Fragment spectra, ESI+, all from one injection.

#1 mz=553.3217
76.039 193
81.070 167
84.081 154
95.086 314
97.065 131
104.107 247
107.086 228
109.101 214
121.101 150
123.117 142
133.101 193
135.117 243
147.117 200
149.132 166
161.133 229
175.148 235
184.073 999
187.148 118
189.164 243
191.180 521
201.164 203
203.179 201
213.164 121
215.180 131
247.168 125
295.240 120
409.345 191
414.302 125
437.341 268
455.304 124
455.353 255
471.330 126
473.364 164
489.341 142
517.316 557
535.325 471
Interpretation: Losses from the precursor: SO3 to 473.364. Low-mass fragments fit 161.133 C12H17+, 149.132 C11H17+, 147.117 C11H15+, 135.117 C10H15+, 133.101 C10H13+, 123.117 C9H15+, 121.101 C9H13+, 109.101 C8H13+, 107.086 C8H11+, 104.107 C5H14NO+, 97.065 C6H9O+, 95.086 C7H11+, 84.081 C5H10N+, 81.070 C6H9+, 76.039 C2H6NO2+. Eluted at 13.5 min.

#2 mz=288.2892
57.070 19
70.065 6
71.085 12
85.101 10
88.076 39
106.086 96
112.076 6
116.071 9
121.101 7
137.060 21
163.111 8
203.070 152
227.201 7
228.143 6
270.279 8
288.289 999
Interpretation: Ion formula C17H38NO2+; adduct and structure open. Eluted at 13.5 min.

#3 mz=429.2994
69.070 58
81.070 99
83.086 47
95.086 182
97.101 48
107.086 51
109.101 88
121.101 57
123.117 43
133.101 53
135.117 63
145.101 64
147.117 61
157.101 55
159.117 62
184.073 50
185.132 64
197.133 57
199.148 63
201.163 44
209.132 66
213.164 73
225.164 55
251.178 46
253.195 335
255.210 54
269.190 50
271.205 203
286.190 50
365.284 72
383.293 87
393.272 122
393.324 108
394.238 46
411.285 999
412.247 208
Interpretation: Losses from the precursor: HCl to 393.324. Low-mass fragments fit 159.117 C12H15+, 157.101 C12H13+, 147.117 C11H15+, 145.101 C11H13+, 135.117 C10H15+, 133.101 C10H13+, 121.101 C9H13+, 109.101 C8H13+, 107.086 C8H11+, 95.086 C7H11+, 81.070 C6H9+, 69.070 C5H9+. Eluted at 13.5 min.

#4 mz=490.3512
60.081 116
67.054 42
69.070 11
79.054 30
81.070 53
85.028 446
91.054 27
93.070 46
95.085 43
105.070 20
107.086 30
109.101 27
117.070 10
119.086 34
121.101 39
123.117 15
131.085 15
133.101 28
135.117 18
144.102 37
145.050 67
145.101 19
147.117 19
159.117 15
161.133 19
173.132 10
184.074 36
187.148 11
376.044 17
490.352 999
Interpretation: Tentatively the lipid CAR 22:5;O (C29H47NO5, [M+H]+). (p = 0.51). Eluted at 13.6 min.
Annotated peaks: m/z 490.352 precursor; m/z 161.133 C12H17+; m/z 147.117 C11H15+; m/z 145.101 C11H13+; m/z 145.050 C6H9O4+; m/z 144.102 C7H14NO2+; m/z 135.117 C10H15+; m/z 133.101 C10H13+; m/z 121.101 C9H13+; m/z 119.086 C9H11+; m/z 109.101 C8H13+; m/z 107.086 C8H11+; m/z 105.070 C8H9+; m/z 95.085 C7H11+; m/z 93.070 C7H9+; m/z 91.054 C7H7+; m/z 85.028 C4H5O2+; m/z 81.070 C6H9+; m/z 79.054 C6H7+; m/z 67.054 C5H7+; m/z 60.081 C3H10N+

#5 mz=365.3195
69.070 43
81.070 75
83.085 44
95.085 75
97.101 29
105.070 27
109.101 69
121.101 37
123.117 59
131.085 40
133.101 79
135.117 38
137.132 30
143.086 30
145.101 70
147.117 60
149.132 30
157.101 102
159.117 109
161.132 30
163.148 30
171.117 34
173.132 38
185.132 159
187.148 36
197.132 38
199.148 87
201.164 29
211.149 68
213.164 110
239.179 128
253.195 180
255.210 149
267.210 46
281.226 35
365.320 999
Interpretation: Best ion formula, uncertain: C27H41+. (p = 0.82). Eluted at 13.5 min.
Annotated peaks: m/z 365.320 precursor; m/z 281.226 C21H29+ loss of C6H12; m/z 267.210 C20H27+ loss of C7H14; m/z 255.210 C19H27+; m/z 253.195 C19H25+; m/z 239.179 C18H23+; m/z 213.164 C16H21+; m/z 211.149 C16H19+; m/z 201.164 C15H21+; m/z 199.148 C15H19+; m/z 197.132 C15H17+; m/z 187.148 C14H19+; m/z 185.132 C14H17+; m/z 173.132 C13H17+; m/z 171.117 C13H15+; m/z 163.148 C12H19+; m/z 161.132 C12H17+; m/z 159.117 C12H15+; m/z 157.101 C12H13+; m/z 149.132 C11H17+; m/z 147.117 C11H15+; m/z 145.101 C11H13+; m/z 143.086 C11H11+; m/z 137.132 C10H17+; m/z 135.117 C10H15+; m/z 133.101 C10H13+; m/z 131.085 C10H11+; m/z 123.117 C9H15+; m/z 121.101 C9H13+; m/z 109.101 C8H13+; m/z 105.070 C8H9+; m/z 97.101 C7H13+; m/z 95.085 C7H11+; m/z 83.085 C6H11+; m/z 81.070 C6H9+; m/z 69.070 C5H9+
Structure candidates for C27H44O2 [M+H-2H2O]+, most likely first: 0.25 CC(C)CC=CC(C)C1C(O)CC2C3CC=C4CC(O)CCC4(C)C3CCC21C; 0.05 CC(C)=CCC(O)C(C)C1CCC2C3CC=C4CC(O)CCC4(C)C3CCC12C; 0.04 CC(C)CC=CC(C)C1CCC2=C3C(O)CC4CC(O)CCC4(C)C3CCC21C; 0.04 CC(C)CC=CC(C)(O)C1CCC2C3CC=C4CC(O)CCC4(C)C3CCC21C; 0.03 CC(C)=CCCC(C)C1(O)CCC2C3CC=C4CC(O)CCC4(C)C3CCC21C; 0.59 other

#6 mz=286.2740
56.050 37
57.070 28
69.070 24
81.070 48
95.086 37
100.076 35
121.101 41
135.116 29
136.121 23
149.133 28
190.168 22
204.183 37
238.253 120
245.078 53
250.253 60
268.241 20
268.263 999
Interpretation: C17H36NO2+; most likely C17H35NO2 as [M+H]+. No structure assigned. (p = 0.97). Eluted at 13.6 min.
Annotated peaks: m/z 268.263 C17H34NO+ loss of H2O; m/z 250.253 C17H32N+ loss of 2 H2O; m/z 238.253 C16H32N+ loss of CH4O2; m/z 121.101 C9H13+; m/z 81.070 C6H9+

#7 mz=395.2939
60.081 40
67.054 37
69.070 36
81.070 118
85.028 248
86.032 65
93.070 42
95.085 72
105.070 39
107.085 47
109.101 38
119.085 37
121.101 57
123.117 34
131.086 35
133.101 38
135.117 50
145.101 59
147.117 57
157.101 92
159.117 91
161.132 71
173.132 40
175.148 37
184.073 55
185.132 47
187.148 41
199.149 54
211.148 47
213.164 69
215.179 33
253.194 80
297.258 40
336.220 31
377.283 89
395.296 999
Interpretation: Best ion formula, uncertain: C27H39O2+. This scan alone may not settle the call. (p = 0.90). Eluted at 13.6 min.
Annotated peaks: m/z 395.296 precursor; m/z 377.283 C27H37O+ loss of H2O; m/z 297.258 C22H33+ loss of C5H6O2; m/z 253.194 C19H25+; m/z 215.179 C16H23+; m/z 213.164 C16H21+; m/z 211.148 C16H19+; m/z 199.149 C15H19+; m/z 187.148 C14H19+; m/z 185.132 C14H17+; m/z 175.148 C13H19+; m/z 173.132 C13H17+; m/z 161.132 C12H17+; m/z 159.117 C12H15+; m/z 157.101 C12H13+; m/z 147.117 C11H15+; m/z 145.101 C11H13+; m/z 135.117 C10H15+; m/z 133.101 C10H13+; m/z 131.086 C10H11+; m/z 123.117 C9H15+; m/z 121.101 C9H13+; m/z 119.085 C9H11+; m/z 109.101 C8H13+; m/z 107.085 C8H11+; m/z 105.070 C8H9+; m/z 95.085 C7H11+; m/z 93.070 C7H9+; m/z 85.028 C4H5O2+; m/z 81.070 C6H9+; m/z 69.070 C5H9+; m/z 67.054 C5H7+

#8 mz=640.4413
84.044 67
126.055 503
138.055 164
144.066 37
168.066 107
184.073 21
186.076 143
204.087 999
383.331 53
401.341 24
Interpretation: C35H62NO9+; most likely C35H61NO9 as [M+H]+. No structure assigned. Class: Steroids and steroid derivatives. (p = 0.86). Eluted at 13.5 min.
Annotated peaks: m/z 383.331 C27H43O+; m/z 204.087 C8H14NO5+; m/z 186.076 C8H12NO4+; m/z 168.066 C8H10NO3+; m/z 138.055 C7H8NO2+; m/z 126.055 C6H8NO2+; m/z 84.044 C4H6NO+

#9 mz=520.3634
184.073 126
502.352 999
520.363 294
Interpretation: Best ion formula, uncertain: C30H50NO6+. (p = 0.81). Eluted at 13.5 min.
Annotated peaks: m/z 520.363 precursor; m/z 502.352 C30H48NO5+ loss of H2O; m/z 184.073 C9H12O4+•

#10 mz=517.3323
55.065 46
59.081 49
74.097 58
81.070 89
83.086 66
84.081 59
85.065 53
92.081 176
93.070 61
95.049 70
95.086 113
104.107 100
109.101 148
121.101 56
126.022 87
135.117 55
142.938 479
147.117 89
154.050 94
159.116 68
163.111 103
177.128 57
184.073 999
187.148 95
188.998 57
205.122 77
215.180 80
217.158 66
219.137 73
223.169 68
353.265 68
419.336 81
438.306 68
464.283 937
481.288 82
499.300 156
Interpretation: Low-mass fragments fit 154.050 C7H8NO3+, 147.117 C11H15+, 135.117 C10H15+, 121.101 C9H13+, 109.101 C8H13+, 104.107 C5H14NO+, 95.086 C7H11+, 93.070 C7H9+, 85.065 C5H9O+, 84.081 C5H10N+, 83.086 C6H11+, 81.070 C6H9+, 74.097 C4H12N+. Eluted at 13.5 min.

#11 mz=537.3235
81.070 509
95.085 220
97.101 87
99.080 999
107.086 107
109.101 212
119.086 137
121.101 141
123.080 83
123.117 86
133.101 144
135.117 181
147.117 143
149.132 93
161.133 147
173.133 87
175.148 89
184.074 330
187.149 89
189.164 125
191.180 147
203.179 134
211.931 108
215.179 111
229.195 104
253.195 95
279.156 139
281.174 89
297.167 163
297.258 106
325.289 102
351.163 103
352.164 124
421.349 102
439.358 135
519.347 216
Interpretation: Low-mass fragments fit 173.133 C13H17+, 161.133 C12H17+, 149.132 C11H17+, 147.117 C11H15+, 135.117 C10H15+, 133.101 C10H13+, 123.117 C9H15+, 123.080 C8H11O+, 121.101 C9H13+, 119.086 C9H11+, 109.101 C8H13+, 107.086 C8H11+, 99.080 C6H11O+, 97.101 C7H13+, 95.085 C7H11+, 81.070 C6H9+. Tentative formulas, best first: C30H49O6S+, score 0.39. Eluted at 13.5 min.

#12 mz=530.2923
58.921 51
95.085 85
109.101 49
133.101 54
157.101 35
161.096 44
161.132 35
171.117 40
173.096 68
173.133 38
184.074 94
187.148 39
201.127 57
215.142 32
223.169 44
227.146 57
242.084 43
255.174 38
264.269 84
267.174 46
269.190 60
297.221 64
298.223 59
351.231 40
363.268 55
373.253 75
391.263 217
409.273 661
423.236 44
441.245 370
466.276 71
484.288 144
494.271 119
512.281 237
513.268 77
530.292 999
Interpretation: Best ion formula, uncertain: C30H44NO5S+. (p = 0.76). Eluted at 13.5 min.
Annotated peaks: m/z 530.292 precursor; m/z 513.268 C30H41O5S+ loss of NH3; m/z 512.281 C30H42NO4S+ loss of H2O; m/z 494.271 C30H40NO3S+ loss of 2 H2O; m/z 484.288 C29H42NO3S+ loss of CH2O2; m/z 466.276 C29H40NO2S+ loss of CH2O2 + H2O; m/z 441.245 C27H37O3S+ loss of C3H7NO2; m/z 423.236 C27H35O2S+; m/z 409.273 C27H37O3+; m/z 391.263 C27H35O2+; m/z 373.253 C27H33O+; m/z 363.268 C26H35O+; m/z 351.231 C24H31O2+; m/z 297.221 C21H29O+; m/z 269.190 C19H25O+; m/z 267.174 C19H23O+; m/z 264.269 C18H34N+; m/z 255.174 C18H23O+; m/z 242.084 C11H16NO3S+; m/z 227.146 C13H23OS+; m/z 223.169 C14H23O2+; m/z 215.142 C15H19O+; m/z 201.127 C14H17O+; m/z 187.148 C14H19+; m/z 184.074 C9H12O4+•; m/z 173.133 C13H17+; m/z 173.096 C12H13O+; m/z 171.117 C13H15+; m/z 161.132 C12H17+; m/z 161.096 C11H13O+; m/z 157.101 C12H13+; m/z 133.101 C10H13+; m/z 109.101 C8H13+; m/z 95.085 C7H11+

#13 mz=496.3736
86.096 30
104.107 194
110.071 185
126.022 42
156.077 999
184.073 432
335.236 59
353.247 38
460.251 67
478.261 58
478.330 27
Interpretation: Low-mass fragments fit 156.077 C6H10N3O2+, 110.071 C5H8N3+, 104.107 C5H14NO+. Eluted at 13.6 min.

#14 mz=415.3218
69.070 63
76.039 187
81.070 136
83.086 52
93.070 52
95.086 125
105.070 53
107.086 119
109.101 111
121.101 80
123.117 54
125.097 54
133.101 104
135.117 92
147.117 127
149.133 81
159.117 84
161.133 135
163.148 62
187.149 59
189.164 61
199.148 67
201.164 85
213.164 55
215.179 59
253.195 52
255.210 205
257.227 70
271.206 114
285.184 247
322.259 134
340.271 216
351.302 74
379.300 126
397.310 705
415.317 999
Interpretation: Losses from the precursor: 2 H2O to 379.300. Low-mass fragments fit 163.148 C12H19+, 161.133 C12H17+, 159.117 C12H15+, 149.133 C11H17+, 147.117 C11H15+, 135.117 C10H15+, 133.101 C10H13+, 125.097 C8H13O+, 123.117 C9H15+, 121.101 C9H13+, 109.101 C8H13+, 107.086 C8H11+, 105.070 C8H9+, 95.086 C7H11+, 93.070 C7H9+, 83.086 C6H11+, 81.070 C6H9+, 76.039 C2H6NO2+, 69.070 C5H9+. Eluted at 13.5 min.

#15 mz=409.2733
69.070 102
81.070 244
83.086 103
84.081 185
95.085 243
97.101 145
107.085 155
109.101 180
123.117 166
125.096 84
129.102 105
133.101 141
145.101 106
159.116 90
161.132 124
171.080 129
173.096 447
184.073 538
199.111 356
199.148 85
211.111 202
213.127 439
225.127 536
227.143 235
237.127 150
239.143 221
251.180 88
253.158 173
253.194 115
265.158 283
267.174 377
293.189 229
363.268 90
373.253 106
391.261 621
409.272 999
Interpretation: Losses from the precursor: 2 H2O to 373.253, CH2O2 to 363.268. Low-mass fragments fit 161.132 C12H17+, 159.116 C12H15+, 145.101 C11H13+, 133.101 C10H13+, 129.102 C6H13N2O+, 125.096 C8H13O+, 123.117 C9H15+, 109.101 C8H13+, 107.085 C8H11+, 97.101 C7H13+, 95.085 C7H11+, 84.081 C5H10N+, 83.086 C6H11+, 81.070 C6H9+, 69.070 C5H9+. Eluted at 13.6 min.

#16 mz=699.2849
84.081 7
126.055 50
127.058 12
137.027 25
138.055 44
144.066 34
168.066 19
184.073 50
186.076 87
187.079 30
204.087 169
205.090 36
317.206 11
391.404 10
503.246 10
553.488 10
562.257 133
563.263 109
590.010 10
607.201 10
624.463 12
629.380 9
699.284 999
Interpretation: Low-mass fragments fit 168.066 C8H10NO3+, 144.066 C6H10NO3+, 138.055 C7H8NO2+, 126.055 C6H8NO2+. Eluted at 13.5 min.

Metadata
Organism: Homo sapiens
Run details: method: LC-MS/MS positive, data-dependent MS2 setting IE0; material: meconium
Project: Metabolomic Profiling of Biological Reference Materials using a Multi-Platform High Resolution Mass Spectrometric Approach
